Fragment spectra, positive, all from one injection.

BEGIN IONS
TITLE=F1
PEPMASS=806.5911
804.5516 11
746.4816 4
745.4814 6
622.4885 3
621.4851 7 C34H70O7P+ (C9H15NO3 lost)
185.0758 6
184.0723 100
146.9812 5
END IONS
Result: Tentatively the lipid PC 35:1;O2 (C43H84NO10P, [M+H]+). Confidence 0.63. Elutes at 9.6 min.

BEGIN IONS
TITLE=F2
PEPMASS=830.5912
829.0164 5
828.5488 16
827.6643 4
826.6737 4
786.4924 5
776.5907 20
775.5312 4
774.5620 4 C42H81NO9P+ (C3H4O lost)
773.5067 7
772.4908 18
771.4943 17
770.4708 5
769.4778 4
739.4563 4
725.5655 10 C39H82O9P+ (C6H3NO lost)
652.5977 8
650.5807 5
648.4995 11
647.5021 21
645.4883 7
576.2565 5
575.5027 4 C37H67O4+
502.3278 6 C26H49NO6P+
343.1935 4
185.0811 4 C9H13O4+
184.0723 100
146.9808 12
86.0949 12 C5H12N+
END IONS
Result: Tentative composition C45H85NO10P+. Elutes at 8.3 min.

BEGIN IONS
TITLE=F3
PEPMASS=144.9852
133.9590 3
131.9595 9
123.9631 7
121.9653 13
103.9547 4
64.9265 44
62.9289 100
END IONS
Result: Likely inorganic or metal-containing ion. Confidence 0.80. Elutes at 12.1 min.

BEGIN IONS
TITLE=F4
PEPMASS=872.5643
870.5945 5
816.5975 7 C48H83NO7P+ (HKO lost)
816.5522 5
811.5406 6
810.6547 5
809.6560 6
807.5776 5
806.5519 8
805.5563 38
804.5513 100
757.5253 4 C44H79KO5P+ (C4H5NO3 lost)
746.4921 8
745.4777 13
622.4861 7
621.4863 15
526.3265 6
278.1808 4
184.0742 53
146.9792 5
103.0741 4
86.0959 5 C5H12N+
END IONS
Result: Tentatively the lipid PC 40:6 (C48H84NO8P, [M+K]+). Confidence 0.56. Elutes at 9.6 min.

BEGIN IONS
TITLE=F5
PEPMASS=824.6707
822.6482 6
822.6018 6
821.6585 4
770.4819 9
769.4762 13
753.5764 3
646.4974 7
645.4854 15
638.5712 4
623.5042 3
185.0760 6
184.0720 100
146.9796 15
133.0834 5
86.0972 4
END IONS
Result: Probably SM 43:4;O2, C48H91N2O6P, as [M+H]+. What was isolated is the M+1 isotope of that ion. Confidence 0.82. Elutes at 8.7 min.

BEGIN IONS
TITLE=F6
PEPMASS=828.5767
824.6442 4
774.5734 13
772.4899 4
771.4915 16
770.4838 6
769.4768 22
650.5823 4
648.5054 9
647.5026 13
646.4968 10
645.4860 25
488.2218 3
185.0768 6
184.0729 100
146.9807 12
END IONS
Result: Tentative composition C45H83NO10P+. Confidence 0.51. Elutes at 8.7 min.

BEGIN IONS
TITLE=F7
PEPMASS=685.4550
683.3647 9
671.5467 5
627.5072 5
381.1743 6 C15H30N2O7P+
237.1047 8
185.0782 6
184.0717 100
173.0801 6 C8H13O4+
123.0410 5 C2H7N2O4+
END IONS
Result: Tentative composition C36H66N2O8P+. A better scan would help confirm this. Confidence 0.62. Elutes at 10.0 min.

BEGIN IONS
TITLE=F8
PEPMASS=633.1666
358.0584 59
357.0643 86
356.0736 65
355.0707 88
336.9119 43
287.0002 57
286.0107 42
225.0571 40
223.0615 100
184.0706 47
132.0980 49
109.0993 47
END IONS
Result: Likely siloxane background ion. A better scan would help confirm this. Confidence 0.93. Elutes at 9.0 min.

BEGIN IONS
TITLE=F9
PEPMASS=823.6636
821.6473 4
819.6103 4
806.5649 4
770.4861 5
769.4844 8
762.5837 7
760.5416 3
646.4941 3
645.4878 10
638.5873 6 C43H76NO2+ (C5H16NO4P lost)
636.5046 3
623.5027 4
186.0778 3
185.0735 8
184.0730 100
146.9806 4
END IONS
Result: Likely formula C48H91N2O6P ([M+H]+, ion C48H92N2O6P+). A better scan would help confirm this. Confidence 0.84. Elutes at 8.9 min.

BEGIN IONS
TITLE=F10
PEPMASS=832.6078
830.5683 6
829.5595 4
828.5457 5
777.6046 6 C43H86O9P+ (C2HNO lost)
776.5970 10
775.5756 5 C43H84O9P+ (C2H3NO lost)
774.5764 13
773.5042 3
771.4775 4
770.4749 4
652.6026 3
650.5851 3
646.4843 5
185.0739 7
184.0726 100
146.9804 5
86.0943 4
END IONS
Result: Tentative composition C45H87NO10P+. A better scan would help confirm this. Confidence 0.73. Elutes at 9.0 min.

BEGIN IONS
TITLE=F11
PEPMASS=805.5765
802.5468 6
747.4906 5 C38H72N2O10P+ (C4H10 lost)
185.0743 7
184.0727 100
END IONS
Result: Tentative composition C42H82N2O10P+. A better scan would help confirm this. Confidence 0.78. Elutes at 8.3 min.

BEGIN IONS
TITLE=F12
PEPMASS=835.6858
833.6471 22
832.5646 8
831.5722 8
781.5480 8
780.5577 19
778.6104 6
777.5917 10
776.5909 13
775.5858 4
775.5125 10
774.5800 19
774.4910 5
722.4898 4
721.4818 9
652.5986 11 C44H78NO2+ (C2H18NO6P lost)
651.5808 5 C36H80N2O5P+ (C10H16O3 lost)
651.5391 8
650.5832 10 C37H81NO5P+ (C9H15NO3 lost)
648.5024 4 C35H71NO7P+ (C11H25NO lost)
626.5280 4
597.4778 5 C32H70O7P+
575.5082 9
186.0780 6
185.0753 8
184.0719 100
146.9810 14
124.9988 4
86.0957 16 C5H12N+
END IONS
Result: Tentative composition C46H96N2O8P+. A better scan would help confirm this. Confidence 0.80. Elutes at 8.5 min.

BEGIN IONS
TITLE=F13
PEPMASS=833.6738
831.5738 6
830.5716 8
829.5567 3
778.6032 4
777.5922 9
776.5949 13
775.5818 5
775.5298 5
774.5772 16
772.4952 4
771.4904 6
770.4897 4
652.5978 9
651.5864 3
651.5282 4 C36H76O7P+ (C10H18N2O lost)
650.5831 11
649.4985 3
647.4973 9 C36H72O7P+ (C10H22N2O lost)
646.4850 4
185.0745 7
184.0724 100
146.9813 7
124.9983 3
86.0957 3
END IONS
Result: Likely formula C46H90NO8P ([M+NH4]+, ion C46H94N2O8P+). Confidence 0.71. Elutes at 8.9 min.

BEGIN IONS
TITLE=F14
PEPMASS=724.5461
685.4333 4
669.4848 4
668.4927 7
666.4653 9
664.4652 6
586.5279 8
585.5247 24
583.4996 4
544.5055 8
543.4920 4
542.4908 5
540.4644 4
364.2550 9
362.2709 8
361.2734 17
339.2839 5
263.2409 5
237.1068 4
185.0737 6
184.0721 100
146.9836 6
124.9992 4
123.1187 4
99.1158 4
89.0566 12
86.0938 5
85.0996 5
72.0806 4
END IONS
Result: Tentative composition C39H77N2NaO6P+. What was isolated is the M+1 isotope of that ion. Confidence 0.53. Elutes at 9.3 min.

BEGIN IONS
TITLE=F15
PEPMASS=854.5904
852.7000 13
851.7448 6
851.6651 8
850.6810 7
798.5307 7 C41H78NNaO10P+ (C4H8 lost)
797.5209 10
796.5102 18 C41H76NNaO10P+ (C4H10 lost)
795.4936 26
791.5716 6
790.5719 6 C44H82NNaO7P+ (CH2O2 + H2O lost)
786.5305 6
673.5241 11
672.5079 9
671.4999 38
664.4592 6
645.4888 7
607.5060 5
550.3474 6
185.0769 7
184.0716 100
177.1100 7
151.0810 9
146.9823 21
86.0951 7 C5H12N+
END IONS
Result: Tentative composition C45H86NNaO10P+. Another ion of the same compound would help confirm this. Confidence 0.52. Elutes at 9.3 min.

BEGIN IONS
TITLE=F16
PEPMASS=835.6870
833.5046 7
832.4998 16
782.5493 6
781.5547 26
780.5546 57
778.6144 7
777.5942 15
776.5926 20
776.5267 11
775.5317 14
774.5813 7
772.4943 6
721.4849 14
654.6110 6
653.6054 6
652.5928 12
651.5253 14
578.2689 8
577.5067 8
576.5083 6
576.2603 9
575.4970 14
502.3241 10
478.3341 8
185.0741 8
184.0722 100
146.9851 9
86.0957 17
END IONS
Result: Likely formula C46H92NO8P ([M+NH4]+, ion C46H96N2O8P+). Elutes at 7.9 min.

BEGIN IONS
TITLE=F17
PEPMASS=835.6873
833.6567 10
833.5957 13
833.4940 3
832.5788 11
831.5654 5
778.6002 5
777.5990 5
776.5976 9
774.5834 9
774.5176 4
773.5067 7
652.6066 9
650.5873 11 C37H81NO5P+ (C9H15NO3 lost)
650.5189 4
649.5265 7 C35H74N2O6P+ (C11H22O2 lost)
550.3242 7
478.3298 7 C24H49NO6P+
185.0767 6
184.0723 100
END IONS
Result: Tentative composition C46H96N2O8P+. Confidence 0.56. Elutes at 9.2 min.

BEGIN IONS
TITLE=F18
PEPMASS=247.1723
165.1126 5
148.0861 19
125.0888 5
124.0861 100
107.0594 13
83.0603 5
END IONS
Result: Tentative composition C16H23O2+. Much of the strong signal is not assigned to this ion. Elutes at 12.1 min.

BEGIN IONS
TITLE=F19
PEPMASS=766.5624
766.5648 11 precursor
762.5818 6
721.4918 8
627.5248 6 C37H71O7+ (C3H10NO3P lost)
626.5190 8
625.5223 16 C34H74O7P+ (C6H7NO3 lost)
622.5328 7
598.4905 8 C35H69NO4P+ (C5H12O6 lost)
186.0746 11
185.0763 28
184.0728 100
164.0041 6
86.0973 12 C5H12N+
END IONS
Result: Tentative composition C40H81NO10P+. A better scan would help confirm this. Confidence 0.53. Elutes at 7.7 min.

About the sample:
Sample origin: Homo sapiens
Acquired on: maXis
Preparation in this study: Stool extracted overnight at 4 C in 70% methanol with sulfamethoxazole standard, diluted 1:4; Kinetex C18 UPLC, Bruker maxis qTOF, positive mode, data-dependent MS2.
Clinical group: inflammatory bowel disease
Material: blood serum
Title: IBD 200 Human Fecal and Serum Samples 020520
Keywords: human, fecal, IBD
Accession: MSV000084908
